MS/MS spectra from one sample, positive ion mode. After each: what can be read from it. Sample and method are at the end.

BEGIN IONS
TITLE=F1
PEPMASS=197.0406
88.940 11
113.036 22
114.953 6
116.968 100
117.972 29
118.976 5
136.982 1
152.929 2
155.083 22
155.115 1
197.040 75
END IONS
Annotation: Reads as inorganic or metal-containing ion. Estimated probability 0.80. Retention time: 0.1 min.

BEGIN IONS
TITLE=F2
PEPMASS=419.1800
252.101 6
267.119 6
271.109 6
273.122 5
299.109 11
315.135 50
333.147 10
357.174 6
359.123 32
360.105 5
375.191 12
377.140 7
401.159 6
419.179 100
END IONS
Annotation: Losses from the precursor: CO2 to 375.191, C6H10O4 to 273.122. Retention time: 0.3 min.

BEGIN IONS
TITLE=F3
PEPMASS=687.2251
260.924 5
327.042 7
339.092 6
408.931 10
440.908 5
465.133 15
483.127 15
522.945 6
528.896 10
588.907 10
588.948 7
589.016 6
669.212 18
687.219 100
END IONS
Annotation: Ranked ion formulas (unconfirmed): C29H39N2O17+ 0.46. Retention time: 0.4 min.

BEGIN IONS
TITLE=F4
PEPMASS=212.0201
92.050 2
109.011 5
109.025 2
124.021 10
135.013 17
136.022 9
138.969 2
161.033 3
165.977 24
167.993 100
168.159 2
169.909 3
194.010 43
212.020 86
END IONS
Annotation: Tentative composition C9H10NOS2+. This spectrum alone may not be enough to confirm it. Retention time: 0.5 min.

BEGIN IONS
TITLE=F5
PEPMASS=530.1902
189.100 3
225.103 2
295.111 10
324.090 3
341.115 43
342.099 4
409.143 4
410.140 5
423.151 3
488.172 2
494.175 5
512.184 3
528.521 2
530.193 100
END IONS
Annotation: Ranked ion formulas (unconfirmed): C29H28N3O7+ 0.20. Retention time: 0.6 min.

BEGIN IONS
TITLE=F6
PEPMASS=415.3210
81.070 4
107.085 4
116.975 4
119.086 100 C9H11+
145.103 7
147.080 5 C10H11O+
147.114 4
161.129 4
173.136 4
287.205 5
379.307 5
397.207 12
397.310 45 C27H41O2+
415.322 35 precursor
END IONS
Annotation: Composition C27H43O3+; not identified further. Class: Steroids and steroid derivatives. A better scan would help confirm this. Estimated probability 0.98. Retention time: 0.8 min.
Structure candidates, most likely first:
  CC(CCCC(C)C1CCC2C3=CC=C4CC(O)CCC4(C)C3CCC21C)C(=O)O as [M+H]+, p=0.06
  trihydroxycholestanoic acid, CC(CCCC(C)C1CCC2C3C(O)CC4CC(O)CCC4(C)C3CC(O)C12C)C(=O)O as [M+H-2H2O]+, p=0.04
  something else, p=0.90

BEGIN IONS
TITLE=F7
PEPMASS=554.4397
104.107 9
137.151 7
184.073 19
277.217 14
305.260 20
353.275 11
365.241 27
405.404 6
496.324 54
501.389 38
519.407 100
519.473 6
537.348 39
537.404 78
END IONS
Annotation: Tentative composition C32H60NO6+. Retention time: 1.2 min.

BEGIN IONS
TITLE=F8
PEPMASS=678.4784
89.061 1
133.086 3 C6H13O3+
177.112 3 C8H17O4+
184.072 3
221.148 1
247.206 4 C17H27O+
291.253 2 C16H35O4+
309.198 2
335.262 1
484.334 3
618.231 4
618.314 10
661.458 17 C35H65O11+
678.482 100 precursor
END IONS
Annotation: [M+NH4]+ of C35H64O11; a weak lead is CCCCCCCCCc1ccc(OCCOCCOCCOCCOCCOCCOCCOCCOCCOCCO)cc1 or something close to it. Estimated probability 0.52. Retention time: 1.4 min.
Structure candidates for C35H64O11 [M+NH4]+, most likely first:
  CCCCCCCCCc1ccc(OCCOCCOCCOCCOCCOCCOCCOCCOCCOCCO)cc1, p=0.39
  CCCCCCC(C)(C)c1ccc(OCCOCCOCCOCCOCCOCCOCCOCCOCCOCCO)cc1, p=0.07
  CC(C)CCCCCCc1ccc(OCCOCCOCCOCCOCCOCCOCCOCCOCCOCCO)cc1, p=0.06
  CC(C)C(C)CC(C)(C)c1ccc(OCCOCCOCCOCCOCCOCCOCCOCCOCCOCCO)cc1, p=0.05
  CCC(C)CCC(CC)c1ccc(OCCOCCOCCOCCOCCOCCOCCOCCOCCOCCO)cc1, p=0.05
  something else, p=0.38

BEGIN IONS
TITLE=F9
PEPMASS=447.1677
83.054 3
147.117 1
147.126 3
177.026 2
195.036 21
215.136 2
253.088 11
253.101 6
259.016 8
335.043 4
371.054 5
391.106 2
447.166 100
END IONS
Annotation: Losses from the precursor: C4H8 to 391.106. Low-mass fragments fit 147.117 C11H15+. Retention time: 1.5 min.

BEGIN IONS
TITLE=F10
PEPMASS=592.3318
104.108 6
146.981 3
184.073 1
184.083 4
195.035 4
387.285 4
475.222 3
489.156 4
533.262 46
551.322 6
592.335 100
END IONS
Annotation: Losses from the precursor: C3H9N to 533.262. Low-mass fragments fit 104.108 C5H14NO+. Retention time: 1.5 min.

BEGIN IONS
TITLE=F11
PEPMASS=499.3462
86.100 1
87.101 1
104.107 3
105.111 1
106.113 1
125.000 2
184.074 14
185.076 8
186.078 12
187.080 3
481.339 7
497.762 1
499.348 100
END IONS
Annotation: Losses from the precursor: H2O to 481.339. Low-mass fragments fit 104.107 C5H14NO+. Often a marker: 104.107 (choline); isomers are possible. Retention time: 1.6 min.

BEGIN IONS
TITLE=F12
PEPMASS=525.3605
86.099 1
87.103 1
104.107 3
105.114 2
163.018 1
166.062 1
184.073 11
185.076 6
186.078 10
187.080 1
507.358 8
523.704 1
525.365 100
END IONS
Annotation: Low-mass fragments fit 105.114 C3H13N4+, 104.107 C5H14NO+. Often a marker: 104.107 (choline); isomers are possible. Retention time: 1.8 min.

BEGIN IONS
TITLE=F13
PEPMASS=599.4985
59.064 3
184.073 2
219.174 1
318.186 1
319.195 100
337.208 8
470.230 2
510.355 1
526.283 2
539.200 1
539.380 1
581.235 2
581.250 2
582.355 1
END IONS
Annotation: Ranked ion formulas (unconfirmed): C34H67N2O6+ 0.11. Retention time: 1.9 min.

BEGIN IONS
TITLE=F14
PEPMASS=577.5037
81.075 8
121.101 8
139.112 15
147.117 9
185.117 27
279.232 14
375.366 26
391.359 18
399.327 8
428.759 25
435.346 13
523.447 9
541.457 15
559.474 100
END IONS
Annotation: Low-mass fragments fit 147.117 C11H15+, 139.112 C9H15O+, 121.101 C9H13+. Retention time: 2.2 min.

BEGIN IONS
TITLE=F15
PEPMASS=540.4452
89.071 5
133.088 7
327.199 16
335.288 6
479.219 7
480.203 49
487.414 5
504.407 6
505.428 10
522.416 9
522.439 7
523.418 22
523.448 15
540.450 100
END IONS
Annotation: Composition C28H62NO8+; not identified further. A better scan would help confirm this. Retention time: 2.6 min.

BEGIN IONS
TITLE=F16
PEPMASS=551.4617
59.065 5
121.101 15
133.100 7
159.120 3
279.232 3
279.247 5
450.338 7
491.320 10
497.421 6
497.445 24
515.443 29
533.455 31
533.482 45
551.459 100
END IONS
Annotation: Losses from the precursor: H2O to 533.455, 2 H2O to 515.443. Low-mass fragments fit 121.101 C9H13+. Retention time: 2.9 min.

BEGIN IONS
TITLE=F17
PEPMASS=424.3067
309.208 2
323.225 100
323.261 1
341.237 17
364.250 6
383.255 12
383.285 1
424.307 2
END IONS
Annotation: Ranked ion formulas (unconfirmed): C24H42NO5+ 0.38. Retention time: 3.3 min.

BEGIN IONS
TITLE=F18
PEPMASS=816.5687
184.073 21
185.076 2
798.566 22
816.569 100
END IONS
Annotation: Tentative composition C44H81NO10P+. The selected precursor is its M+2 isotope peak. Retention time: 3.8 min.

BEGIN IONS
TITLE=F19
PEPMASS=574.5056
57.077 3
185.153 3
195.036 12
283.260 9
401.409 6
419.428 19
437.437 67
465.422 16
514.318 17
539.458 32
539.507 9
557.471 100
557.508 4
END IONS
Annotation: Tentative composition C33H68NO6+. A better scan would help confirm this. Retention time: 4.2 min.

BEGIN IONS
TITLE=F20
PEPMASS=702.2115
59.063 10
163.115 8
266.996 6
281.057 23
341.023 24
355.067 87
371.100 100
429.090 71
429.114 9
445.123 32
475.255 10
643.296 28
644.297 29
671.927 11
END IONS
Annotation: Reads as siloxane background ion. Estimated probability 0.95. Retention time: 4.7 min.

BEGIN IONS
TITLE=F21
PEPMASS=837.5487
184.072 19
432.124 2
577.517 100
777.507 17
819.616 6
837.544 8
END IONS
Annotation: Tentative composition C46H79NO10P+. The selected precursor is its M+1 isotope peak. Retention time: 5.8 min.

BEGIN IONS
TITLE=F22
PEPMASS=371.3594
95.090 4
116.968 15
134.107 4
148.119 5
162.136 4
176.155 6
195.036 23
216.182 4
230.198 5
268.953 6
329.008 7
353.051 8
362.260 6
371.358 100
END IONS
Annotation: No confident match or formula. Retention time: 6.0 min.

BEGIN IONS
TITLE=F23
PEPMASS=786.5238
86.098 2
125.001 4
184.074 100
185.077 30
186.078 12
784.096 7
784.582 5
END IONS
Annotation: Tentative composition C40H78NNaO10P+. Class: Glycerophospholipids. This ion alone may not settle the call. Estimated probability 0.85. Retention time: 6.4 min.

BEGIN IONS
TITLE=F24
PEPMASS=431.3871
55.058 1
69.074 1
71.086 1
83.088 3
85.101 2
97.105 7
109.102 1
111.122 2
125.134 4
137.096 7 C9H13O+
165.092 81 C10H13O2+
195.041 14
237.084 3
431.393 100 precursor
END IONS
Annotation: [M+H]+ of C29H50O2; probably alpha-Tocopherol, Cc1c(C)c2c(c(C)c1O)CCC(C)(CCCC(C)CCCC(C)CCCC(C)C)O2 or a near isomer. Class: Prenol lipids. Estimated probability 0.73. Retention time: 6.6 min.
Structure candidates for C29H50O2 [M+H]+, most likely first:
  alpha-Tocopherol, Cc1c(C)c2c(c(C)c1O)CCC(C)(CCCC(C)CCCC(C)CCCC(C)C)O2, p=0.38
  Cc1c(C)c2c(c(C)c1O)OCC(C)(CCCC(C)CCCC(C)CCCC(C)C)C2, p=0.12
  COc1cc2c(c(C)c1C)OC(C)(CCCC(C)CCCC(C)CCCC(C)C)CC2, p=0.08
  Cc1c(C)c2c(c(C)c1O)CC(CCCC(C)CCCC(C)CCCC(C)C)C(C)O2, p=0.08
  2-hexadecyl-2,5,7,8-tetramethyl-3,4-dihydrochromen-6-ol, CCCCCCCCCCCCCCCCC1(C)CCc2c(C)c(O)c(C)c(C)c2O1, p=0.04
  something else, p=0.30

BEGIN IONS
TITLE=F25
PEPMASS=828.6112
125.002 4
166.063 1
184.074 36 C5H15NO4P+
504.337 1
522.349 1
522.368 1
770.600 4
786.602 13 C44H85NO8P+
786.630 4
826.020 2
828.612 100 precursor
END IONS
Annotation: C46H87NO9P+; most likely C46H86NO9P as [M+H]+. No structure assigned. Estimated probability 0.77. Retention time: 6.7 min.

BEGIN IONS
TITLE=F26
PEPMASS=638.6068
215.146 1
283.264 14 C18H35O2+
311.294 12 C20H39O2+
311.320 1
509.165 1
509.185 1
565.250 1
602.579 1
621.302 6
621.321 1
636.572 1
636.603 1
638.609 100
END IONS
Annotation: Tentative composition C40H80NO4+. Estimated probability 0.62. Retention time: 7.2 min.

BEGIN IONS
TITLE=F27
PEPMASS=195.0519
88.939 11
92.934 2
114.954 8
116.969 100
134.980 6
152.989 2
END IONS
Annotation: Reads as inorganic or metal-containing ion. Estimated probability 0.80. Retention time: 7.4 min.

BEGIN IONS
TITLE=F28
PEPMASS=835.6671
652.599 14
776.592 24 C44H84NNaO6P+
835.666 100 precursor
END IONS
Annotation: [M+Na]+ of SM 42:2;O2, C47H93N2O6P. Estimated probability 0.99. Retention time: 7.7 min.

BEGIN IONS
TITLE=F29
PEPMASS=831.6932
184.073 21 C5H15NO4P+
185.080 2
668.655 1
749.552 1
749.567 1
749.604 1
771.490 2
772.500 1
772.526 1
790.599 1
813.707 2
824.664 1
825.659 1
831.694 100 precursor
END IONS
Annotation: A weak lead: SM 42:1;O3, C47H95N2O7P, [M+H]+. A better scan would help confirm this. Estimated probability 0.52. Retention time: 8.1 min.

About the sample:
Species named by the depositors: Homo sapiens/Rattus norvegicus
Study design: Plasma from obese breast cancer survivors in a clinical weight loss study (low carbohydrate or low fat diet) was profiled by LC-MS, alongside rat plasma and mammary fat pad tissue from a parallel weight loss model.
Method: QTOF positive mode
Data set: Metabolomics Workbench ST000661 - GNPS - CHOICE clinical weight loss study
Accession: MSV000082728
